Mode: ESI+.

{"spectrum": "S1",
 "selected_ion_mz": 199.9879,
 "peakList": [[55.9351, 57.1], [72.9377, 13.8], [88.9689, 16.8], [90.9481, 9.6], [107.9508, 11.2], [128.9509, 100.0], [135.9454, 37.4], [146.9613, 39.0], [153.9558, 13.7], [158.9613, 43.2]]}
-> Reads as inorganic or metal-containing ion. tR 255 s.

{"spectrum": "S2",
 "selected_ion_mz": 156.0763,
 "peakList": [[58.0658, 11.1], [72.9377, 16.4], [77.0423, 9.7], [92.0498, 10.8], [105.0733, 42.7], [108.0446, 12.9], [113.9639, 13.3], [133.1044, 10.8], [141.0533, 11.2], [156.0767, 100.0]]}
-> Ion formula probably C6H10N3O2+. The call may need more than this one scan. tR 257 s.

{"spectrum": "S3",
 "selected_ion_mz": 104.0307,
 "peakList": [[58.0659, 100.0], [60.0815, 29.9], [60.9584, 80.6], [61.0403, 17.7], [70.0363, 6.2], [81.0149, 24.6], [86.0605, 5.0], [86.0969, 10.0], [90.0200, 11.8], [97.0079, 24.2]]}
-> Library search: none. No confident formula. tR 257 s.

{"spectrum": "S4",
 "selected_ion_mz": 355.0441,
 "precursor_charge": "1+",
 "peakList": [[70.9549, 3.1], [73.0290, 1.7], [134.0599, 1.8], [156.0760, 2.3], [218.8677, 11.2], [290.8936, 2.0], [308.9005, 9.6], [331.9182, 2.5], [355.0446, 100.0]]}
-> Reads as inorganic or metal-containing ion. tR 257 s.

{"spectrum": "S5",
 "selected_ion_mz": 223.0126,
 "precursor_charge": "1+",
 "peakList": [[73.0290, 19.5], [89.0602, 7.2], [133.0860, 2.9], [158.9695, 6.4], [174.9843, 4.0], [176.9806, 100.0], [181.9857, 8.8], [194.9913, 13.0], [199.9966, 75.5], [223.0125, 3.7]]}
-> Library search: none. No confident formula. By mass alone: 73.0290 C3H5O2+. tR 259 s.

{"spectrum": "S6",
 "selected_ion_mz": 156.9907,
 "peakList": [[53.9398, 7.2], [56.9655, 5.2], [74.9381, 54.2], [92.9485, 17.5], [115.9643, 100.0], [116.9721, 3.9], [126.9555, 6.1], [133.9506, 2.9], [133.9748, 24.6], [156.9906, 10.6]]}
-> Reads as inorganic or metal-containing ion. tR 261 s.

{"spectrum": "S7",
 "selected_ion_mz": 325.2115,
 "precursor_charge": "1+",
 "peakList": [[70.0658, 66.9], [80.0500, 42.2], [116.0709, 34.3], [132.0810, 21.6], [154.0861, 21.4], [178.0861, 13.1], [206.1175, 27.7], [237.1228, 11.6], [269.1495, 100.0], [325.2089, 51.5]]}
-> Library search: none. Formula candidates: C17H29N2O4+ 0.40. Mass differences fit C4H8 to 269.1495. By mass alone: 132.0810 C9H10N+, 116.0709 C5H10NO2+, 80.0500 C5H6N+, 70.0658 C4H8N+. tR 261 s.

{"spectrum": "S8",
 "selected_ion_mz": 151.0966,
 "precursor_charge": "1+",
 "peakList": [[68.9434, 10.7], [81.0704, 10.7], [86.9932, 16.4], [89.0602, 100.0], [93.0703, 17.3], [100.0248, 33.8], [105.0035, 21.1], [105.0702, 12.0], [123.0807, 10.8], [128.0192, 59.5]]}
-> Likely Triethylene glycol, OCCOCCOCCO (C6H14O4, [M+H]+). Much of the strong signal is not assigned to this ion. tR 262 s.

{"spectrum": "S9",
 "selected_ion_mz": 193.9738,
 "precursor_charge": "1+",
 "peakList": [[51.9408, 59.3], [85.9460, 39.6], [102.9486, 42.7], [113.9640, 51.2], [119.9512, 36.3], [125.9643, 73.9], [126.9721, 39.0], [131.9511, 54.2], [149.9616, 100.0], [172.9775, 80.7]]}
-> Reads as inorganic or metal-containing ion. tR 263 s.

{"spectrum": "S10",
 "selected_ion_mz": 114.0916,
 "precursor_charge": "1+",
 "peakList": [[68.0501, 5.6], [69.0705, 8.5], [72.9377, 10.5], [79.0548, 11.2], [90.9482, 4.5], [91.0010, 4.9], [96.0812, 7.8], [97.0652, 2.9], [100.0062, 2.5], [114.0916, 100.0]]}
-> Tentatively Caprolactam, OC1=NCCCCC1 (C6H11NO, [M+H]+). tR 264 s.
Peaks:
- 68.0501 C4H6N+ (loss of C2H6O)
- 69.0705 C5H9+ (loss of CH3NO)
- 79.0548 C6H7+ (loss of H2O + NH3)
- 96.0812 C6H10N+ (loss of H2O)
- 97.0652 C6H9O+ (loss of NH3)
- 114.0916 C6H12NO+ precursor
Chance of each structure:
- Caprolactam, OC1=NCCCCC1 as [M+H]+ (67%)
- Aminocaproic acid, NCCCCCC(=O)O as [M+H-H2O]+ (4%)
- other (29%)

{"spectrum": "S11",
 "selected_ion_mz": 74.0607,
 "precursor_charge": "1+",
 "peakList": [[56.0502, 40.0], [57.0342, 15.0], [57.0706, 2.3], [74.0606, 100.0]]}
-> Ion formula probably C3H8NO+. tR 264 s.
Peaks:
- 56.0502 C3H6N+ (loss of H2O)
- 57.0342 C3H5O+ (loss of NH3)
- 74.0606 C3H8NO+ precursor
Chance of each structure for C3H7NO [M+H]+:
- 2-aminoprop-2-en-1-ol, C=C(N)CO (15%)
- N-Methylacetamide, CNC(C)=O (11%)
- Propanamide, CCC(N)=O (9%)
- 3-aminoprop-2-en-1-ol, NC=CCO (8%)
- Aminoacetone, CC(=O)CN (7%)
- other (50%)

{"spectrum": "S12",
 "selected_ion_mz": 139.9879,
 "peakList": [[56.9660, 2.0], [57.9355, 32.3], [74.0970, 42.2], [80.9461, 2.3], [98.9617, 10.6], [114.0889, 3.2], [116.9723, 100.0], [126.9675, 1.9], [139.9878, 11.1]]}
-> Reads as inorganic or metal-containing ion. This scan alone may not settle the call. tR 264 s.

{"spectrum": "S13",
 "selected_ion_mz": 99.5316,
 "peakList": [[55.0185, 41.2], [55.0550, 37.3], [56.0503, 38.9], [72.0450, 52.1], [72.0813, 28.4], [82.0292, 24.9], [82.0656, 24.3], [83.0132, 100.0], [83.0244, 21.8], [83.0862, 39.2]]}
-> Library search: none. No confident formula. tR 265 s.

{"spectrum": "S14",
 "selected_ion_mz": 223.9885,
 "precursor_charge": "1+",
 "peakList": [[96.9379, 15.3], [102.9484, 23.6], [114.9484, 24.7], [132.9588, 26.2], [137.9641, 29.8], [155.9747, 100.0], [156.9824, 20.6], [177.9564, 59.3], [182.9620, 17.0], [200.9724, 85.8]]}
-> Reads as inorganic or metal-containing ion. tR 265 s.

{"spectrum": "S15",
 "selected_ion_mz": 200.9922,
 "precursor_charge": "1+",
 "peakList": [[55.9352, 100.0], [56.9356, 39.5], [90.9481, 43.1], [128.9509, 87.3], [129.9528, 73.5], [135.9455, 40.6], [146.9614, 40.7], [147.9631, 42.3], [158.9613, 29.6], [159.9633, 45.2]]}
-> Reads as inorganic or metal-containing ion. tR 265 s.

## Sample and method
Acquired on: Q Exactive
Run type: pooled QC
Method: polar C18, positive mode, Q Exactive
Study: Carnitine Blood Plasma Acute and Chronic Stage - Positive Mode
